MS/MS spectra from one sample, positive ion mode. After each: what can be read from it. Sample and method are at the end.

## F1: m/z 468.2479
70.0654=56 [C4H8N+]; 72.0810=43 [C4H10N+]; 81.0699=49 [C6H9+]; 86.0965=113 [C5H12N+]; 95.0855=44 [C7H11+]; 99.0803=51 [C6H11O+]; 107.0854=36; 109.1012=45 [C8H13+]; 110.0714=189 [C5H8N3+]; 120.0810=39;
126.0235=36; 133.1030=30; 145.1014=33; 147.1169=32; 156.0766=265 [C6H10N3O2+]; 159.1173=33; 166.0863=37; 180.1022=43 [C10H14NO2+]; 271.1430=35; 271.2048=33;
285.1584=124 [C17H21N2O2+]; 343.1649=166 [C19H23N2O4+]; 344.1337=47; 344.1727=1000 [C19H24N2O4+•]; 345.1782=330
Result: Tentative composition C26H34N3O5+. Possibly formed in the source. (p = 0.71). Observed at 189 s.

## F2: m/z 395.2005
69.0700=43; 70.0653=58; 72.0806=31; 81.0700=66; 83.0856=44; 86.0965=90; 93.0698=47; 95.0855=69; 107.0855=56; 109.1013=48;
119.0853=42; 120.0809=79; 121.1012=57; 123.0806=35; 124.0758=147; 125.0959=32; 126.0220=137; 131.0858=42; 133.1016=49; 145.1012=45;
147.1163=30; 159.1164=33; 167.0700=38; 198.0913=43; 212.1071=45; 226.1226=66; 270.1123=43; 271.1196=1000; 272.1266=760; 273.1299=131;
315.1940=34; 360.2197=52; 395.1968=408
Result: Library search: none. Formula: undetermined. Small ions: 120.0809 C8H10N+, 107.0855 C8H11+, 95.0855 C7H11+, 86.0965 C5H12N+, 81.0700 C6H9+, 70.0653 C4H8N+. Observed at 190 s.

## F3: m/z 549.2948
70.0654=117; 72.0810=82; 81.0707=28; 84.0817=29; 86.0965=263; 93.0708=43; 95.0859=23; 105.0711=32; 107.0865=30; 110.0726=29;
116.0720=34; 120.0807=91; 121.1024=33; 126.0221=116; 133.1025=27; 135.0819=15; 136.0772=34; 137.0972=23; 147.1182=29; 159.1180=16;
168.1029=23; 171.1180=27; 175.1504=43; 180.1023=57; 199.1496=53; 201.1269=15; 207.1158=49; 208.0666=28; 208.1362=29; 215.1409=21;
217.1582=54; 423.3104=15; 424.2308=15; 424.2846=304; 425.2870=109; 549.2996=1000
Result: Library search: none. Formula: undetermined. Small ions: 171.1180 C13H15+, 159.1180 C12H15+, 137.0972 C9H13O+, 120.0807 C8H10N+, 107.0865 C8H11+, 95.0859 C7H11+, 93.0708 C7H9+, 86.0965 C5H12N+, 84.0817 C5H10N+, 81.0707 C6H9+, 72.0810 C4H10N+, 70.0654 C4H8N+. Possible markers: 120.0807 (phenylalanine immonium), 86.0965 (leucine or isoleucine immonium), 70.0654 (proline immonium). Observed at 190 s.

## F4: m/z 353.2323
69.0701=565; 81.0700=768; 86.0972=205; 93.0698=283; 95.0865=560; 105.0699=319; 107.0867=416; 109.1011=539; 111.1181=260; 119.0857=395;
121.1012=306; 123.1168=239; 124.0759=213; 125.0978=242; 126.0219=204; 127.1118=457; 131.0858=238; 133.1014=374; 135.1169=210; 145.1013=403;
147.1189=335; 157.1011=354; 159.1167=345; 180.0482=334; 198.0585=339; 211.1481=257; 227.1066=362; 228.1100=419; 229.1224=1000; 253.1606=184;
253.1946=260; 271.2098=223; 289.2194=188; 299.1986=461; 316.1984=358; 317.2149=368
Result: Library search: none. Formula: undetermined. Small ions: 159.1167 C12H15+, 145.1013 C11H13+, 135.1169 C10H15+, 133.1014 C10H13+, 131.0858 C10H11+, 123.1168 C9H15+, 119.0857 C9H11+, 109.1011 C8H13+, 107.0867 C8H11+, 105.0699 C8H9+, 95.0865 C7H11+, 93.0698 C7H9+, 86.0972 C5H12N+, 81.0700 C6H9+, 69.0701 C5H9+. Possible markers: 86.0972 (leucine or isoleucine immonium). Observed at 191 s.

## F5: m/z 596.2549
81.0699=64 [C6H9+]; 95.0854=65 [C7H11+]; 105.0698=51 [C8H9+]; 107.0854=94 [C8H11+]; 109.1011=52 [C8H13+]; 119.0856=65 [C9H11+]; 121.1012=60; 126.0220=910 [C2H8NO3S+]; 131.0857=50 [C10H11+]; 133.1012=62 [C10H13+];
145.1011=79 [C11H13+]; 147.1168=68 [C11H15+]; 157.1010=72 [C12H13+]; 159.1167=145 [C12H15+]; 161.1322=55 [C12H17+]; 171.1166=54 [C13H15+]; 183.1168=54 [C14H15+]; 185.1325=94 [C14H17+]; 199.1482=170 [C15H19+]; 208.0637=265 [C7H14NO4S+];
209.1324=317 [C16H17+]; 210.1359=54; 211.1483=73 [C16H19+]; 213.1637=164 [C16H21+]; 225.1634=73 [C17H21+]; 227.1429=284 [C16H19O+]; 227.1782=129 [C17H23+]; 241.1949=81 [C18H25+]; 319.2412=365 [C24H31+]; 320.2447=102;
337.2517=718 [C24H33O+]; 338.2550=204; 462.2670=1000 [C22H40NO9+]; 463.2704=344; 464.2683=78 [C22H42NO7S+]; 480.2777=112 [C22H42NO10+]
Result: [M+H]+ of C26H45NO10S2; a weak lead is 3-Sulfocholyltaurine, CC(CCC(=O)NCCS(=O)(=O)O)C1CCC2C3C(O)CC4CC(OS(=O)(=O)O)CCC4(C)C3CC(O)C12C or something close to it. Class: Steroids and steroid derivatives. (p = 0.52). Observed at 191 s.
Candidates for C26H45NO10S2 [M+H]+, with the chance of each: 3-Sulfocholyltaurine, CC(CCC(=O)NCCS(=O)(=O)O)C1CCC2C3C(O)CC4CC(OS(=O)(=O)O)CCC4(C)C3CC(O)C12C 40%; CC(CCC(=O)NCCS(=O)(=O)O)C1CCC2C3C(OS(=O)(=O)O)CC4CC(O)CCC4(C)C3CC(O)C12C 13%; CC(CCC(=O)NCCS(=O)(=O)O)C1CCC2C3C(OS(=O)(=O)O)C(O)C4CC(O)CCC4(C)C3CCC12C 6%; something else 41%

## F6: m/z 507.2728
60.0812=356 [C3H10N+]; 67.0545=80 [C5H7+]; 70.0653=78 [C4H8N+]; 79.0543=62 [C6H7+]; 81.0700=96 [C6H9+]; 85.0284=623 [C4H5O2+]; 86.0964=147 [C5H12N+]; 93.0697=142 [C7H9+]; 95.0854=117 [C7H11+]; 97.0648=88 [C6H9O+];
105.0700=71 [C8H9+]; 107.0856=115 [C8H11+]; 109.1012=94 [C8H13+]; 111.0440=67 [C6H7O2+]; 111.0805=76 [C7H11O+]; 119.0856=243 [C9H11+]; 120.0820=79; 121.1013=113; 123.0804=149 [C8H11O+]; 126.0220=826 [C2H8NO3S+];
133.1014=83 [C10H13+]; 137.0961=170 [C9H13O+]; 144.1019=304 [C7H14NO2+]; 161.1323=91 [C12H17+]; 162.1123=76 [C7H16NO3+]; 175.1481=237 [C13H19+]; 185.1326=225 [C14H17+]; 193.1588=56 [C13H21O+]; 203.1431=267 [C14H19O+]; 221.1534=437 [C14H21O2+];
222.1565=69; 346.1690=82 [C16H28NO5S+]; 381.2746=114 [C21H37N2O4+]; 382.2581=527 [C21H36NO5+]; 383.2615=140; 507.2739=1000 [precursor]
Result: Likely formula C23H42N2O8S ([M+H]+, ion C23H43N2O8S+). (p = 0.78). Observed at 191 s.
Candidates for C23H42N2O8S [M+H]+, with the chance of each: C[N+](C)(C)CC(CC(=O)[O-])OC(=O)CCCCCCCC=CCCCC(=O)NCCS(=O)(=O)O (in silico) 11%; something else 89%

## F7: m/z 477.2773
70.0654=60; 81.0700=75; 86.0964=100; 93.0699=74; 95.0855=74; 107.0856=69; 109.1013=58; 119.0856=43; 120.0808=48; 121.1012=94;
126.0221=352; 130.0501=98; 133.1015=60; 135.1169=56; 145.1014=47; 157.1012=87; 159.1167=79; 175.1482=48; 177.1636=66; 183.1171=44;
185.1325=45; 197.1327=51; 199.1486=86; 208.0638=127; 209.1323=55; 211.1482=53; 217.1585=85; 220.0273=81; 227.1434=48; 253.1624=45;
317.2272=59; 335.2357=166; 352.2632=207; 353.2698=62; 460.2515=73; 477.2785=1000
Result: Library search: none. Formula candidates: C26H41N2O4S+ (100% of fragment height); C29H37N2O4+ (100% of fragment height). If C26H41N2O4S+: assigned ions: 460.2515 C26H38NO4S+, 353.2698 C21H37O4+, 352.2632 C24H34NO+, 253.1624 C15H25OS+, 227.1434 C16H19O+, 217.1585 C15H21O+, 211.1482 C16H19+, 208.0638 C7H14NO4S+, 199.1486 C15H19+, 197.1327 C15H17+, 185.1325 C14H17+, 183.1171 C14H15+, 177.1636 C13H21+, 175.1482 C13H19+, 159.1167 C12H15+, 157.1012 C12H13+, 145.1014 C11H13+, 135.1169 C10H15+, 133.1015 C10H13+, 130.0501 C5H8NO3+, 126.0221 C2H8NO3S+, 120.0808 C8H10N+, 119.0856 C9H11+, 109.1013 C8H13+, 107.0856 C8H11+, 95.0855 C7H11+, 93.0699 C7H9+, 86.0964 C5H12N+, 81.0700 C6H9+, 70.0654 C4H8N+. Mass differences fit NH3 to 460.2515. Observed at 192 s.

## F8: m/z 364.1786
81.0700=450 [C6H9+]; 91.0541=326 [C7H7+]; 93.0699=331 [C7H9+]; 95.0855=504 [C7H11+]; 105.0699=355 [C8H9+]; 107.0855=468 [C8H11+]; 109.1011=347 [C8H13+]; 119.0856=415 [C9H11+]; 121.1012=375; 123.0805=234 [C8H11O+];
125.0598=928 [C7H9O2+]; 126.0220=717 [C2H8NO3S+]; 131.0858=236 [C10H11+]; 133.1013=405 [C10H13+]; 135.1173=240 [C10H15+]; 147.1171=519 [C11H15+]; 150.0933=290; 168.1020=443 [C9H14NO2+]; 175.1118=854 [C12H15O+]; 175.1482=606 [C13H19+];
178.0864=292 [C10H12NO2+]; 193.1225=348 [C12H17O2+]; 193.1590=1000 [C13H21O+]; 203.1431=377 [C14H19O+]; 221.1535=833 [C14H21O2+]; 241.1584=220; 275.1752=219; 283.1692=438; 301.1795=604; 303.1687=344;
321.1805=373; 329.1794=284; 345.2059=427; 346.1743=396; 346.2130=223; 347.1844=403
Result: Tentative composition C16H30NO6S+. (p = 0.70). Observed at 192 s.

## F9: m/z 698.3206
70.0655=116 [C4H8N+]; 72.0811=67 [C4H10N+]; 86.0964=140 [C5H12N+]; 120.0810=94 [C8H10N+]; 132.0810=60 [C9H10N+]; 136.0777=33; 180.1020=233 [C10H14NO2+]; 212.1339=32; 225.1385=152; 257.1645=79 [C16H21N2O+];
271.1437=193; 283.1436=236; 284.1498=137; 285.1632=74; 287.1060=46; 299.1801=46; 301.1539=247; 302.1584=39; 303.1689=114; 325.1539=173;
326.1661=33; 378.1490=94; 390.1495=56 [C19H24N3O4S+]; 392.1699=34; 408.1579=117; 410.1755=42; 450.1696=1000 [C21H28N3O6S+]; 451.1744=402; 452.1725=60; 573.2372=140 [C28H37N4O7S+];
574.2416=93 [C33H36NO8+]; 575.2502=71; 576.2675=31; 698.3208=177 [precursor]
Result: Likely formula C35H47N5O8S ([M+H]+, ion C35H48N5O8S+). (p = 0.84). Observed at 193 s.

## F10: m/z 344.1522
69.0701=86 [C5H9+]; 81.0700=143 [C6H9+]; 86.0965=87 [C5H12N+]; 93.0698=85 [C7H9+]; 95.0855=210 [C7H11+]; 99.0804=77 [C6H11O+]; 105.0699=78 [C8H9+]; 107.0855=170 [C8H11+]; 109.1012=266 [C8H13+]; 119.0857=98 [C9H11+];
121.1012=244; 123.0805=111 [C8H11O+]; 123.1168=130 [C9H15+]; 126.0220=236 [C2H8NO3S+]; 133.1013=98 [C10H13+]; 135.0805=327 [C9H11O+]; 135.1167=70 [C10H15+]; 137.0962=71 [C9H13O+]; 145.1013=77 [C11H13+]; 147.1170=115 [C11H15+];
153.0911=112 [C9H13O2+]; 159.1166=95 [C12H15+]; 163.1117=66 [C11H15O+]; 165.0907=66 [C10H13O2+]; 175.1482=116 [C13H19+]; 177.1275=1000 [C12H17O+]; 178.1309=150; 191.1432=321 [C13H19O+]; 193.1589=177 [C13H21O+]; 201.1277=81 [C14H17O+];
219.1380=265 [C14H19O2+]; 219.1719=68; 221.1537=343 [C14H21O2+]; 281.1528=76; 291.1949=84; 344.1524=342 [precursor]
Result: Tentative composition C16H26NO5S+. A better scan would help confirm this. (p = 0.83). Observed at 193 s.

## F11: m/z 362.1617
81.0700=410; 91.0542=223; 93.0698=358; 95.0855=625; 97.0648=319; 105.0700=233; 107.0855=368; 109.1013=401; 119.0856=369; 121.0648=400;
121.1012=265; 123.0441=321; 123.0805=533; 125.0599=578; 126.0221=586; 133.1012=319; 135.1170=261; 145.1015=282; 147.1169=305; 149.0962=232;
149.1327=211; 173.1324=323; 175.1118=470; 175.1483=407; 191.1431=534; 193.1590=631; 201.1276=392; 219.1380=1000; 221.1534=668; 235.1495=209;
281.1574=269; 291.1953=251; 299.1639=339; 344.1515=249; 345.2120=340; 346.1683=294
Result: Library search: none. Formula candidates: C19H24NO6+ (90% of fragment height); C16H28NO6S+ (92% of fragment height). Mass differences fit H2O to 344.1515. Small ions: 173.1324 C13H17+, 149.1327 C11H17+, 147.1169 C11H15+, 145.1015 C11H13+, 135.1170 C10H15+, 133.1012 C10H13+, 119.0856 C9H11+, 109.1013 C8H13+, 107.0855 C8H11+, 105.0700 C8H9+, 95.0855 C7H11+, 93.0698 C7H9+, 91.0542 C7H7+, 81.0700 C6H9+. Possible markers: 91.0542 (benzyl or tropylium). Observed at 194 s.

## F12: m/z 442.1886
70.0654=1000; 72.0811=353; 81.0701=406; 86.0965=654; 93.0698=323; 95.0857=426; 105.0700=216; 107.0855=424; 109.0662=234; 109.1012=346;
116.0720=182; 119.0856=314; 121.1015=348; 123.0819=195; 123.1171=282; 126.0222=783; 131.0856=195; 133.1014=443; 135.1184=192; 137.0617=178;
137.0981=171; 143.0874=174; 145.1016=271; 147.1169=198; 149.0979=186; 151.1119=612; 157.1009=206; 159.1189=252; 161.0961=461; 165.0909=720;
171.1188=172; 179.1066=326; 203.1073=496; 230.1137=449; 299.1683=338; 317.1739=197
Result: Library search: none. Formula candidates: C21H32NO7S+ (100% of fragment height). Small ions: 157.1009 C12H13+, 147.1169 C11H15+, 145.1016 C11H13+, 133.1014 C10H13+, 131.0856 C10H11+, 123.1171 C9H15+, 119.0856 C9H11+, 109.1012 C8H13+, 107.0855 C8H11+, 105.0700 C8H9+, 95.0857 C7H11+, 93.0698 C7H9+, 86.0965 C5H12N+, 81.0701 C6H9+, 72.0811 C4H10N+, 70.0654 C4H8N+. Possible markers: 86.0965 (leucine or isoleucine immonium), 70.0654 (proline immonium). Observed at 195 s.

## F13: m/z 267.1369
95.0855=34; 107.0492=1000 [C7H7O+]; 107.0853=30; 108.0526=93; 121.0649=107 [C8H9O+]; 133.0650=328 [C9H9O+]; 134.0685=31; 135.0805=52 [C9H11O+]; 147.0806=209 [C10H11O+]; 159.0804=167 [C11H11O+];
161.0960=31; 173.0962=71 [C12H13O+ (loss of C6H6O)]; 267.1375=240 [precursor]
Result: Likely formula C18H18O2 ([M+H]+, ion C18H19O2+). (p = 0.77). Observed at 195 s.
Candidates for C18H18O2 [M+H]+, with the chance of each: 4b,5,6,10b,11,12-hexahydrochrysene-2,8-diol, Oc1ccc2c(c1)CCC1c3ccc(O)cc3CCC21 8%; Oc1ccc2c(c1)CCC1(C2)Cc2ccc(O)cc2C1 5%; Oc1ccc2c(c1)CC1(CC2)Cc2ccc(O)cc2C1 4%; something else 83%

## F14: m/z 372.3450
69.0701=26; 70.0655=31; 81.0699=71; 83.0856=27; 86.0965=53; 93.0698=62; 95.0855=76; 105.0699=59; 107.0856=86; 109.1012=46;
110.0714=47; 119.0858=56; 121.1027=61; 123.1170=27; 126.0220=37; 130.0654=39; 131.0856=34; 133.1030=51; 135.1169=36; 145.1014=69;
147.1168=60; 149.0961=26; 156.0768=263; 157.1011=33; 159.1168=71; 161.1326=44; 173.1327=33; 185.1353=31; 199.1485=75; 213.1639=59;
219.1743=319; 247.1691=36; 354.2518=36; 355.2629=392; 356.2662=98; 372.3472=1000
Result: Tentative composition C22H46NO3+. A better scan would help confirm this. Observed at 197 s.

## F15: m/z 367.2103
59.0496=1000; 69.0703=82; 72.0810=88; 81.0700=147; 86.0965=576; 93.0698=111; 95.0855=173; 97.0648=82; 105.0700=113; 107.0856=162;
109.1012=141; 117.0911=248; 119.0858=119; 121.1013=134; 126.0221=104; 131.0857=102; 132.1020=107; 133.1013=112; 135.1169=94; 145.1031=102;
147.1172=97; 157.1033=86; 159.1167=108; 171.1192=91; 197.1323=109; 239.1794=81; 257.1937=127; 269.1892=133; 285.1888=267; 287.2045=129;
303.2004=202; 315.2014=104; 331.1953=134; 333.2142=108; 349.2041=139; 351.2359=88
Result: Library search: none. Formula: undetermined. Small ions: 159.1167 C12H15+, 147.1172 C11H15+, 135.1169 C10H15+, 133.1013 C10H13+, 131.0857 C10H11+, 119.0858 C9H11+, 109.1012 C8H13+, 107.0856 C8H11+, 105.0700 C8H9+, 95.0855 C7H11+, 93.0698 C7H9+, 86.0965 C5H12N+, 81.0700 C6H9+, 72.0810 C4H10N+, 69.0703 C5H9+, 59.0496 C3H7O+. Possible markers: 86.0965 (leucine or isoleucine immonium). Observed at 197 s.

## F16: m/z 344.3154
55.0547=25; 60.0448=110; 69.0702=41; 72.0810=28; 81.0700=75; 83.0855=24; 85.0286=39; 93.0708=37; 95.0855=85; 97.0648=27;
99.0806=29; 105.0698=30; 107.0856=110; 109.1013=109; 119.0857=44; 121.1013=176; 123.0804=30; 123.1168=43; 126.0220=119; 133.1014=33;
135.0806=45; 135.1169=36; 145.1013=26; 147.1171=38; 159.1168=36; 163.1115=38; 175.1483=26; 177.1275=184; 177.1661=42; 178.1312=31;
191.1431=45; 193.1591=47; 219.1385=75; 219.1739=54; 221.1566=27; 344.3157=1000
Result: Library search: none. Formula: undetermined. Small ions: 135.1169 C10H15+, 133.1014 C10H13+, 123.1168 C9H15+, 119.0857 C9H11+, 109.1013 C8H13+, 107.0856 C8H11+, 105.0698 C8H9+, 95.0855 C7H11+, 93.0708 C7H9+, 85.0286 C4H5O2+, 83.0855 C6H11+, 81.0700 C6H9+, 72.0810 C4H10N+, 69.0702 C5H9+, 60.0448 C2H6NO+, 55.0547 C4H7+. Observed at 197 s.

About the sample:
Organism: Mus musculus
Mass spectrometer: Q-Exactive
Preparation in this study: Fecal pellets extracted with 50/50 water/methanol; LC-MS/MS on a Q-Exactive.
Medium: high-fat diet
Latitude and longitude as deposited: 32.84 N, 117.26 W
Material: feces
Treatment: room air control
Extract: 50/50 water/methanol
Genotype: LDLR knockout
Dose: 4 weeks
Time: collection 2
Setting: On counter
Cage: 11
Data set: Mouse Fecal Metabolites
